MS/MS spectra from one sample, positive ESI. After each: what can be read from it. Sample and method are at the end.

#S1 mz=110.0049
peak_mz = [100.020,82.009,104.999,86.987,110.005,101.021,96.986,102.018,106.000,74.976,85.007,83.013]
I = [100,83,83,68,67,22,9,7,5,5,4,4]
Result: Best ion formula, uncertain: C5H4NS+. This ion alone may not settle the call. Some main peaks are unassigned, so the spectrum may be mixed. Retention 0.2 min.

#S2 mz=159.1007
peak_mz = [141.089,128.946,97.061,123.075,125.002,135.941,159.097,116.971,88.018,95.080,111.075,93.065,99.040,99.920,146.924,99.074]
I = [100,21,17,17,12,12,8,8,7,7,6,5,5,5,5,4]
assignment = ["C8H13O2+ (H2O lost)","","","","","","","","","","","","","","",""]
Result: Ion C8H15O3+, likely [M+H]+ of C8H14O3; structure open. A better scan would help confirm this. Retention 1.7 min.

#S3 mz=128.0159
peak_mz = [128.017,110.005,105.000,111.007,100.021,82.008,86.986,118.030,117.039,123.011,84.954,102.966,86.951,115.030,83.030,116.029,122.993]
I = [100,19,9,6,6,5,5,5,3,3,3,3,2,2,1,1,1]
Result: [M+H]+ of C5H5NOS; best candidate, uncertain: Pyrithione, On1ccccc1=S. Retention 0.2 min.

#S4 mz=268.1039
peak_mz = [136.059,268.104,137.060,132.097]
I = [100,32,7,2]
assignment = ["C4H10NO4+","precursor","",""]
Result: Likely Adenosine, Nc1ncnc2c1ncn2C1OC(CO)C(O)C1O (C10H13N5O4, [M+H]+). Class: Purine nucleosides. Retention 0.4 min.
Possible structures for C10H13N5O4 [M+H]+ (probability): Adenosine, Nc1ncnc2c1ncn2C1OC(CO)C(O)C1O 0.89 | other 0.11

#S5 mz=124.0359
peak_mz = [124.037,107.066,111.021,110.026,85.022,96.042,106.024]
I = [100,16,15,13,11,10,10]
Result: Best ion formula, uncertain: C4H7NNaO2+. A better scan would help confirm this. Retention 0.3 min.

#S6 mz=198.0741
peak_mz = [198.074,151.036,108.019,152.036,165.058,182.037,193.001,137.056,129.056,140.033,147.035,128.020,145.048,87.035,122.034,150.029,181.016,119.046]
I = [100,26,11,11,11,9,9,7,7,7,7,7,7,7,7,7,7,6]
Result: Best ion formula, uncertain: C9H12NO4+. A better scan would help confirm this. Retention 0.4 min.

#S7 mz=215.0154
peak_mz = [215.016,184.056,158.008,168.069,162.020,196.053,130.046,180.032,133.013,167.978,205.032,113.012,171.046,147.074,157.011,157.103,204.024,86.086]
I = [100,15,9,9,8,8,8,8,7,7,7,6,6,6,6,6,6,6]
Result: Ion formula C6H8NaO7+; adduct and structure open. This ion alone may not settle the call. Retention 0.3 min.

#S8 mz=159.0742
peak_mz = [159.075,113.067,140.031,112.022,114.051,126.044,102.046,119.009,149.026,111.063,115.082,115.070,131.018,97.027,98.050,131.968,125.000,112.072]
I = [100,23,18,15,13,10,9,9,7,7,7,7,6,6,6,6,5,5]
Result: Mass differences fit CH2O2 to 113.067. Retention 0.3 min.

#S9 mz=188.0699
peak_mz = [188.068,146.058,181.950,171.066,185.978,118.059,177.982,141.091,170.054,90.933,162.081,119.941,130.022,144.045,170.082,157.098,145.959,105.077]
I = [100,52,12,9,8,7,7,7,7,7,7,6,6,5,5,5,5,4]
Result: Best ion formula, uncertain: C11H10NO2+. Retention 1.3 min.

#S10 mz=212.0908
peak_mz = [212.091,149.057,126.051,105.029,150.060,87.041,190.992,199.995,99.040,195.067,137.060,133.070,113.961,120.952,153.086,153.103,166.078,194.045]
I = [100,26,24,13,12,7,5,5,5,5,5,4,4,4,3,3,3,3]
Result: Best ion formula, uncertain: C10H14NO4+. A better scan would help confirm this. Retention 0.5 min.

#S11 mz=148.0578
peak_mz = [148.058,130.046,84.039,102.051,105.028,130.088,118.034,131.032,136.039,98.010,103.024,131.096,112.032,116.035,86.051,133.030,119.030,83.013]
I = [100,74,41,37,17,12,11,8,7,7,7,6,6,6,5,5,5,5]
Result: Best ion formula, uncertain: C3H11NNaO4+. This ion alone may not settle the call. Retention 0.3 min.

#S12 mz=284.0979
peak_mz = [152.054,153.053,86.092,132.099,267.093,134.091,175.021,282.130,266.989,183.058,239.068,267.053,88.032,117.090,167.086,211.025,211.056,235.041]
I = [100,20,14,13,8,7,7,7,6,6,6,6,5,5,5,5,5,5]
assignment = ["C4H10NO5+","","","","","","","","","","","","","","","","",""]
Result: Ion C10H14N5O5+, likely [M+H]+ of C10H13N5O5; structure open. A better scan would help confirm this. Retention 0.4 min.

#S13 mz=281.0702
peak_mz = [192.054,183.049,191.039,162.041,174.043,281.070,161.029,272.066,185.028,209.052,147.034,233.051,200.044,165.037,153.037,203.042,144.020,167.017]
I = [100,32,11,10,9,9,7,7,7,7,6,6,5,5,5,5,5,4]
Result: Unknown. Retention 0.2 min.

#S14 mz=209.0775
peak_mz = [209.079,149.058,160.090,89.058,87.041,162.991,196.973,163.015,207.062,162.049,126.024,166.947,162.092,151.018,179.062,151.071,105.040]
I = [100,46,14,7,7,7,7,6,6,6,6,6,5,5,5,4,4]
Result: Best ion formula, uncertain: C9H14NaO4+. A better scan would help confirm this. Retention 1.1 min.

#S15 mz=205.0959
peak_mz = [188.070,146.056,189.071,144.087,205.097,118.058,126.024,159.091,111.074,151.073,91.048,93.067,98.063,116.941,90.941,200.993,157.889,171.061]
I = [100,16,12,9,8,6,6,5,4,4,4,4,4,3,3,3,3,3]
assignment = ["C11H10NO2+ (NH3 lost)","","","","precursor","","","C10H11N2+ tryptophan immonium","","C9H11O2+ (C2H2N2 lost)","","","","","","","",""]
Result: Likely Tryptophan, NC(Cc1c[nH]c2ccccc12)C(=O)O (C11H12N2O2, [M+H]+). Class: Indoles and derivatives. A better scan would help confirm this. Retention 1.3 min.
Possible structures for C11H12N2O2 [M+H]+ (probability): Tryptophan, NC(Cc1c[nH]c2ccccc12)C(=O)O 0.87 | other 0.13

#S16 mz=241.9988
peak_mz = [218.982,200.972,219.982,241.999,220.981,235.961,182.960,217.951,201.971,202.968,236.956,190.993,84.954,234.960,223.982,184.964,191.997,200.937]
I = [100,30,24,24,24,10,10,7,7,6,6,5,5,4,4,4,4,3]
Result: Likely inorganic or metal-containing ion. Retention 0.2 min.

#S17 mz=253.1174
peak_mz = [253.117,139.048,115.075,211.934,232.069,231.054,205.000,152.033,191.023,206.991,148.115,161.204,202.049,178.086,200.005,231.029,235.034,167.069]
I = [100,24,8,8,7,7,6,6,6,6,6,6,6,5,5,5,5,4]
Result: Best ion formula, uncertain: C12H17N2O4+. A better scan would help confirm this. Retention 0.8 min.

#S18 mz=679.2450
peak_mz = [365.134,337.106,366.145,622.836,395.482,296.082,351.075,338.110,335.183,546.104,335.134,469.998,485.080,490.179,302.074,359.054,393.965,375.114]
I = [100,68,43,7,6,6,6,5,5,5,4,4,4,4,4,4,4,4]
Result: Ranked ion formulas (unconfirmed): C29H43O18+, score 0.47. Retention 0.6 min.

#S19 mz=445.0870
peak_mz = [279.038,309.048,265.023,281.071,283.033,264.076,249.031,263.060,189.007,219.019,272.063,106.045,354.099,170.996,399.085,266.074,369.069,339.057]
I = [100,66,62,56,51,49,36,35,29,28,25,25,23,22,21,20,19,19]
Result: Likely metal adduct ion. Retention 0.2 min.

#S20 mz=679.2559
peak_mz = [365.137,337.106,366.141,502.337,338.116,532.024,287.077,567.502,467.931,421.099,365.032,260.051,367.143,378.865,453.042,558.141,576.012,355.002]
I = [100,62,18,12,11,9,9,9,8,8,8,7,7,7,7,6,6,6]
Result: No annotation. Retention 0.5 min.

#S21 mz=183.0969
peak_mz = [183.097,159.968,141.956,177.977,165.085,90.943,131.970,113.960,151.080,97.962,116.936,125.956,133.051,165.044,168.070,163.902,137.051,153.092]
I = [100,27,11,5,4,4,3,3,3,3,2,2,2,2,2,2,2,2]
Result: Likely inorganic or metal-containing ion. A better scan would help confirm this. Retention 1.4 min.

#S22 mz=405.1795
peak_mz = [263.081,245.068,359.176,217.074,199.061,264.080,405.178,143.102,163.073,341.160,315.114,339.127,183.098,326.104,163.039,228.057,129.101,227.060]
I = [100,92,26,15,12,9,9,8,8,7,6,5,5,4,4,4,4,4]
assignment = ["C16H11N2O2+","C16H9N2O+","C23H23N2O2+ (CH2O2 lost)","C15H9N2+","","","precursor","","C10H11O2+","","C20H15N2O2+ (C4H10O2 lost)","","","","C9H7O3+","","",""]
Result: Best ion formula, uncertain: C24H25N2O4+. A better scan would help confirm this. Retention 1.5 min.

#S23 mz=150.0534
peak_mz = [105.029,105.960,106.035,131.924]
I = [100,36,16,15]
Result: Best ion formula, uncertain: C8H8NO2+. A better scan would help confirm this. Retention 0.2 min.

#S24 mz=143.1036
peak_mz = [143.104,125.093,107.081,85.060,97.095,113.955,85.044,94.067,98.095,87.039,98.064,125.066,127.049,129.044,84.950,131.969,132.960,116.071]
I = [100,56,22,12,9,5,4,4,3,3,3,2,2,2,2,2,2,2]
assignment = ["precursor","C6H14NaO+ (H2O lost)","","","","","","","","","","","","","","","",""]
Result: Best ion formula, uncertain: C6H16NaO2+. This ion alone may not settle the call. Retention 1.4 min.

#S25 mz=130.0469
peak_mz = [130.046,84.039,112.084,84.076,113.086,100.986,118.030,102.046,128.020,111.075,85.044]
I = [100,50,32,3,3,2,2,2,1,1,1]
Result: Ion formula C3H9NNaO3+; adduct and structure open. A better scan would help confirm this. Retention 0.3 min.

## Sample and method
Species: Homo sapiens
Mass spectrometer: maXis
Material: skin
Clinical group: healthy
Title: DrugMetabolism
Keywords: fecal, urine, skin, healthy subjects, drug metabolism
